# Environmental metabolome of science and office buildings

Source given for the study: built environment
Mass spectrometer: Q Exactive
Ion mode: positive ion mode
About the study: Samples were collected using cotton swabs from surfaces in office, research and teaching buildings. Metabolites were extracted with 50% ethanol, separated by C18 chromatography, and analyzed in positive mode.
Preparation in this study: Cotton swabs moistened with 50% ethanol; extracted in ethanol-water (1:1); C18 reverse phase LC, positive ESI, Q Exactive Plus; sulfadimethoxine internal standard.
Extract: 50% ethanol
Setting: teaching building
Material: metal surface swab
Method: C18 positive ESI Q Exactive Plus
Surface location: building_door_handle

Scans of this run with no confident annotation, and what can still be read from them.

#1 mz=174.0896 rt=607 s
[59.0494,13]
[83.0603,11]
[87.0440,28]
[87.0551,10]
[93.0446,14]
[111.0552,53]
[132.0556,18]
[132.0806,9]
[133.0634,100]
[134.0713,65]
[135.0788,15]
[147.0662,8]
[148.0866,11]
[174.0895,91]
Small ions: 147.0662 C7H7N4+, 134.0713 C7H8N3+, 132.0806 C9H10N+, 132.0556 C7H6N3+, 59.0494 C3H7O+. No confident formula. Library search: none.

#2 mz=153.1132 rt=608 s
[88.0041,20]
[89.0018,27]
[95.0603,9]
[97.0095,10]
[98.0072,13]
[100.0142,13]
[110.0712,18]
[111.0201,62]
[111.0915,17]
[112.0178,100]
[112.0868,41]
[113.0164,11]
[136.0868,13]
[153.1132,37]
The ion is C7H13N4+. This scan alone may not settle the call. Much of the strong signal is not assigned to this ion.

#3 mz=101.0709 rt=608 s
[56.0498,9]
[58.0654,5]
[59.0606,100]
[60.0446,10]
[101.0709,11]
C4H9N2O+; most likely C4H8N2O as [M+H]+. No structure assigned. (p = 0.80).
Peak formulas, by exact mass: 56.0498 = C3H6N+ (loss of CH3NO) | 58.0654 = C3H8N+ (loss of HNCO) | 59.0606 = C2H7N2+ (loss of C2H2O) | 60.0446 = C2H6NO+ (loss of C2H3N) | 101.0709 = C4H9N2O+ (precursor)

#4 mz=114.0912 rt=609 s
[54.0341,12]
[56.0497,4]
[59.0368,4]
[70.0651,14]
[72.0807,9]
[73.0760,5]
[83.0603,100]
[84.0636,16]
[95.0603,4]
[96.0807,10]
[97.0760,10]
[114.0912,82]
The ion is C6H12NO+.

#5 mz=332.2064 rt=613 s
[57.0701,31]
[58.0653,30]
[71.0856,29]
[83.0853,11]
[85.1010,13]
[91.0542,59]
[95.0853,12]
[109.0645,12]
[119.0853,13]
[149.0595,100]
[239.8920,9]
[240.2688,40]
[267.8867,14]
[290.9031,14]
Best ion formula, uncertain: C16H30NO6+. This spectrum alone may not be enough to confirm it. (p = 0.77).
Peak formulas, by exact mass: 57.0701 = C4H9+ | 58.0653 = C3H8N+ | 71.0856 = C5H11+ | 83.0853 = C6H11+ | 85.1010 = C6H13+ | 91.0542 = C7H7+ | 95.0853 = C7H11+ | 109.0645 = C7H9O+ | 119.0853 = C9H11+ | 149.0595 = C9H9O2+

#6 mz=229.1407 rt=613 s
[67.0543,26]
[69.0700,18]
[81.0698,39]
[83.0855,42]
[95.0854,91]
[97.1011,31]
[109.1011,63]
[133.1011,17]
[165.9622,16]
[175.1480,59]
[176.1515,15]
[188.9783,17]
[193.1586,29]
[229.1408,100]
No confident formula. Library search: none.

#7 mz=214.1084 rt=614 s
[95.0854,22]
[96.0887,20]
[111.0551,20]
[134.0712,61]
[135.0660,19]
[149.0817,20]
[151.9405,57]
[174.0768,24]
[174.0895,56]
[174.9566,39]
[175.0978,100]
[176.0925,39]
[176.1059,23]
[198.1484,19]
Best ion formula, uncertain: C11H12N5+. Another ion of the same compound would help confirm this. (p = 0.83).
Peak formulas, by exact mass: 134.0712 = C7H8N3+ (loss of C4H4N2) | 135.0660 = C6H7N4+ (loss of C5H5N) | 149.0817 = C7H9N4+ (loss of C4H3N) | 174.0768 = C8H8N5+ (loss of C3H4) | 174.0895 = C9H10N4+• | 175.0978 = C9H11N4+ (loss of C2HN) | 176.0925 = C8H10N5+ (loss of C3H2)

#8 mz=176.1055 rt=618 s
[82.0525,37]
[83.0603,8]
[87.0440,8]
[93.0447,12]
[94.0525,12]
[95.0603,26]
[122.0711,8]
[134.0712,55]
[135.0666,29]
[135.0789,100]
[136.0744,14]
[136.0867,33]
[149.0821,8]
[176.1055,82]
Small ions: 149.0821 C7H9N4+, 136.0867 C7H10N3+, 135.0666 C6H7N4+, 134.0712 C7H8N3+, 122.0711 C6H8N3+. No confident formula. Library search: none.
